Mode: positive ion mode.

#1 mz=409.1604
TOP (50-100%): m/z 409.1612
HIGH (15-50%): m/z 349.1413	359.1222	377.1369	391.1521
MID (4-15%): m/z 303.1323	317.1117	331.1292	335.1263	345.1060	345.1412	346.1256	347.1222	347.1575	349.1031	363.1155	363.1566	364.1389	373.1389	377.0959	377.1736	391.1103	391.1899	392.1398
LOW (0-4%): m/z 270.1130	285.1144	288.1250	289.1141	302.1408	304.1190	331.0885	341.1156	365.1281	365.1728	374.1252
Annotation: The ion is C22H26NaO6+. This scan alone may not settle the call. Observed at 3.2 min.

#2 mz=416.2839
TOP (50-100%): m/z 89.0590 [C4H9O2+]	133.0851 [C6H13O3+]
HIGH (15-50%): m/z 177.1113 [C8H17O4+]	371.2258 [C16H35O9+ (C2H7N lost)]
MID (4-15%): m/z 107.0699 [C4H11O3+]	134.0894	327.1306	355.1246	356.1182	356.1611	370.1303	371.1215	371.1587	372.1562	373.1407	384.1508	385.1427	388.1438	398.1682	399.1160	399.1534
Annotation: C18H42NO9+; most likely C18H38O9 as [M+NH4]+. No structure assigned. This scan alone may not settle the call. (p = 0.73). Observed at 3.2 min.
Possible structures for C18H38O9 [M+NH4]+ (probability): 3,6,9,12,15,18,21,24-octaoxahexacosan-1-ol, CCOCCOCCOCCOCCOCCOCCOCCOCCO: 35%; OCCOCCOCCOCCCCOCCOCCOCCOCCO: 4%; none of these: 61%

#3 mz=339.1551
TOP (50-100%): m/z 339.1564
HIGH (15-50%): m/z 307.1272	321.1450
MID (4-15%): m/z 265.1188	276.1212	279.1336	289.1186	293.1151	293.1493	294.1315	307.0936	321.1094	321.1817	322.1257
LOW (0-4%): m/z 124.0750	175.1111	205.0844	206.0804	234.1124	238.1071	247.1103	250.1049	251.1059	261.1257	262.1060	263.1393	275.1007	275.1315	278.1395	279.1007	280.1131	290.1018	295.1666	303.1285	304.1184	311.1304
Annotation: Mass differences fit H2O to 321.1450, CH4O to 307.1272, CH2O2 to 293.1493, C2H4O2 to 279.1336. Low-mass fragments fit 124.0750 C7H10NO+. Observed at 3.3 min.

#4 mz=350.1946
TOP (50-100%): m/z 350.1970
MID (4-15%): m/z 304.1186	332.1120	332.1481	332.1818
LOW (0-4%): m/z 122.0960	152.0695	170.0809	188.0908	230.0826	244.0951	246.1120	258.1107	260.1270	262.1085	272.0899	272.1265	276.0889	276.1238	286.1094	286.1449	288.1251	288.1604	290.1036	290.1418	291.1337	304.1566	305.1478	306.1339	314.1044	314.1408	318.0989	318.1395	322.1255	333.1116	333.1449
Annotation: Low-mass fragments fit 170.0809 C8H12NO3+, 122.0960 C8H12N+. Observed at 3.3 min.

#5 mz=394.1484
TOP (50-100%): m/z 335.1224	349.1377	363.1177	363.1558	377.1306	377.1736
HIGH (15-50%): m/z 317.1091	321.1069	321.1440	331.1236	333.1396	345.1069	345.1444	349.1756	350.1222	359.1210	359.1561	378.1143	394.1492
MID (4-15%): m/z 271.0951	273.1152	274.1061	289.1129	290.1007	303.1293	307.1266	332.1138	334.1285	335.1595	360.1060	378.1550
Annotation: Tentative composition C19H24NO8+. This ion alone may not settle the call. Observed at 3.3 min.

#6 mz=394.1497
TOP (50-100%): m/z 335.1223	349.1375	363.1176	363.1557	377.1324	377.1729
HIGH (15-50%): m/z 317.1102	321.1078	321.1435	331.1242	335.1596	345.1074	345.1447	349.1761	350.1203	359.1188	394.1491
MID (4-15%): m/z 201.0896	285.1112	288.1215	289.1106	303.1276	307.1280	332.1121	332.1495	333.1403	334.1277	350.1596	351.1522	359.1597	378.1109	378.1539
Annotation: Mass differences fit CO2 to 350.1596, C2H4O2 to 334.1277. Observed at 3.3 min.

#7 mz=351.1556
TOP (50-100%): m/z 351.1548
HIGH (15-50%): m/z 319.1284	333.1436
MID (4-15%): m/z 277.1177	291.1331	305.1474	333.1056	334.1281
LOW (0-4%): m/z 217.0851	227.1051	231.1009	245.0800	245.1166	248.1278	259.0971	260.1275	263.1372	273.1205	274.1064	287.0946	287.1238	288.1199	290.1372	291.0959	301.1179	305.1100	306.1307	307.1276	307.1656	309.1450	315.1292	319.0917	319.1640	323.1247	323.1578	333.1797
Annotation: Reads as metal adduct ion. (p = 0.54). Observed at 3.3 min.

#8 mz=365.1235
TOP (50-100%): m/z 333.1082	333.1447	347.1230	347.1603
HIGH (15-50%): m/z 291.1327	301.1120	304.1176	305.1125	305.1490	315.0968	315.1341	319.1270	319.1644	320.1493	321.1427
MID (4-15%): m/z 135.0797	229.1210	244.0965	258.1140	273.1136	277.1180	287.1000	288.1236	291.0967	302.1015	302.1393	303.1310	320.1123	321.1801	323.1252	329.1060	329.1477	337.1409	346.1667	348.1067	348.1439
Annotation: Tentative composition C18H21O8+. The call may need more than this one scan. Observed at 3.4 min.

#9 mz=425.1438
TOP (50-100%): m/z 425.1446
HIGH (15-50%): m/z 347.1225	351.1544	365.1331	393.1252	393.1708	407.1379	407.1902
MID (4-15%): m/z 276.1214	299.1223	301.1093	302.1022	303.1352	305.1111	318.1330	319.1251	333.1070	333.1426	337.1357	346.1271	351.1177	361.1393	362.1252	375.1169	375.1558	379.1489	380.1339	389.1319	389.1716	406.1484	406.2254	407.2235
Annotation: Tentative composition C20H25O10+. The call may need more than this one scan. Observed at 3.5 min.

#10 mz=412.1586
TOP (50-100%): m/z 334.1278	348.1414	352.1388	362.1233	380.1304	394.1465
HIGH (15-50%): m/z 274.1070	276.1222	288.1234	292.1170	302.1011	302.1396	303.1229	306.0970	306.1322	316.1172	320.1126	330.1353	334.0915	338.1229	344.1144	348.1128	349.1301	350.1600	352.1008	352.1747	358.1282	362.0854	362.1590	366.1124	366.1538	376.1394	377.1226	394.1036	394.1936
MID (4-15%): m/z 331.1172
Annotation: Mass differences fit H2O to 394.1465, CH4O to 380.1304, CH2O2 + H2O to 348.1414. Observed at 3.6 min.

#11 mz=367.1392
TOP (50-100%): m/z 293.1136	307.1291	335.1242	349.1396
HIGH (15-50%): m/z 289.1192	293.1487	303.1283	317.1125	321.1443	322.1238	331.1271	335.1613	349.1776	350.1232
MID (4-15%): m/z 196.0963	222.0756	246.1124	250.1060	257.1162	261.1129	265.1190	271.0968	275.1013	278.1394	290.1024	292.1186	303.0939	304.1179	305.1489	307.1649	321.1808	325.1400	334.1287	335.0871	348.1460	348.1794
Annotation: Reads as metal adduct ion. (p = 0.51). Observed at 3.6 min.

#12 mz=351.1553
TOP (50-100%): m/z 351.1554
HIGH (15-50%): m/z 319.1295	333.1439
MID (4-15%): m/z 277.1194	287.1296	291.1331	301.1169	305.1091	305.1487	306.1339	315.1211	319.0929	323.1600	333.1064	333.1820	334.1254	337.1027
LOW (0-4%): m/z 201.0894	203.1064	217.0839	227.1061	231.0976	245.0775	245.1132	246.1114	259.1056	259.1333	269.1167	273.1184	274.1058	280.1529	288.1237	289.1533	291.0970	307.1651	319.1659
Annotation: Reads as metal adduct ion. (p = 0.54). Observed at 3.6 min.

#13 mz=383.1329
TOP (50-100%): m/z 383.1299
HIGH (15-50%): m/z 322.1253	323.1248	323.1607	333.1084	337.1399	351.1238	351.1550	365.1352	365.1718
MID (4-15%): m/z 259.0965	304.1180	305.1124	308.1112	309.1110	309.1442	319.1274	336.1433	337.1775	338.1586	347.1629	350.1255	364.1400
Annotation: Tentative composition C18H23O9+. This ion alone may not settle the call. Observed at 3.7 min.

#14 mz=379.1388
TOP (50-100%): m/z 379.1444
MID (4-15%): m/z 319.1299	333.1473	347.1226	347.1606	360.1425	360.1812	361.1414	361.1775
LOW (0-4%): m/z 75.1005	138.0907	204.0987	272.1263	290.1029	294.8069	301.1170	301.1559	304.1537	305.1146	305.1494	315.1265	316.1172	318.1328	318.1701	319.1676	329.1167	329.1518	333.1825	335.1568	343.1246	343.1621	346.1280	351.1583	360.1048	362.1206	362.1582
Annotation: Mass differences fit HCl to 343.1621. Low-mass fragments fit 138.0907 C8H12NO+. Observed at 3.8 min.

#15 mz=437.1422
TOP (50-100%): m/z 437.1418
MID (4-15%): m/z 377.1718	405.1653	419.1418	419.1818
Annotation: Tentative composition C21H25O10+. This scan alone may not settle the call. Observed at 3.9 min.

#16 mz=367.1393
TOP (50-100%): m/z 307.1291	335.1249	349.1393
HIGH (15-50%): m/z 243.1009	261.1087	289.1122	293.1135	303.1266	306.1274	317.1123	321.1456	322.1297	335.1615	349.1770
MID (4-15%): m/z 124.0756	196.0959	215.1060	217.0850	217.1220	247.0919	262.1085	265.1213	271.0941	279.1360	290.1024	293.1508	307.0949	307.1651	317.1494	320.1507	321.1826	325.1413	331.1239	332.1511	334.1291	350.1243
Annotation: Reads as metal adduct ion. (p = 0.51). Observed at 3.9 min.

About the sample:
Source given for the study: environmental samples
MS platform: Q Exactive
Study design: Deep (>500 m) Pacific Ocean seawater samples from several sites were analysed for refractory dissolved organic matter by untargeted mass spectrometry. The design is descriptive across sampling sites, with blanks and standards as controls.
Setting: Eastern Tropical North Pacific, deep water (>500 m)
Material: deep seawater dissolved organic matter
Data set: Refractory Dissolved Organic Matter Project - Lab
